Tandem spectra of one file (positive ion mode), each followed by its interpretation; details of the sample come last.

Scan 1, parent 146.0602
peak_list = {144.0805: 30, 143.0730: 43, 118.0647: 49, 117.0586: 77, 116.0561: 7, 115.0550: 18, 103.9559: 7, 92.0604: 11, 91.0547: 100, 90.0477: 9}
Composition C9H8NO+; not identified further. A better scan would help confirm this. Retention 0.9 min.

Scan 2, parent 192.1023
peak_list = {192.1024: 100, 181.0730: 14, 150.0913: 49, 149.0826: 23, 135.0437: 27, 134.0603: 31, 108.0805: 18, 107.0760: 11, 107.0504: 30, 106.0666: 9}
Best ion formula, uncertain: C11H14NO2+. The call may need more than this one scan. Retention 2.8 min.
Peak formulas, by exact mass: 192.1024 C11H14NO2+ precursor; 150.0913 C9H12NO+ loss of C2H2O; 135.0437 C8H7O2+ loss of C3H7N; 134.0603 C8H8NO+ loss of C3H6O; 108.0805 C7H10N+ loss of C4H4O2

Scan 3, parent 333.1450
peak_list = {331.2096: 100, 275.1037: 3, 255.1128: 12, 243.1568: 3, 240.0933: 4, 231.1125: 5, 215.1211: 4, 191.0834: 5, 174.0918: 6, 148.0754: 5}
Best ion formula, uncertain: C17H21N2O5+. A better scan would help confirm this. Some main peaks are unassigned, so the spectrum may be mixed. Retention 4.3 min.

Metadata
Organism or sample type: Homo sapiens
MS platform: maXis
Preparation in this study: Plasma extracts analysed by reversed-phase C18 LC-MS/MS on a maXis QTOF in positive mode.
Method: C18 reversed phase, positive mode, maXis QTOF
Material: blood plasma
Data set: ONR - Human-Plasma - QTOF
Accession: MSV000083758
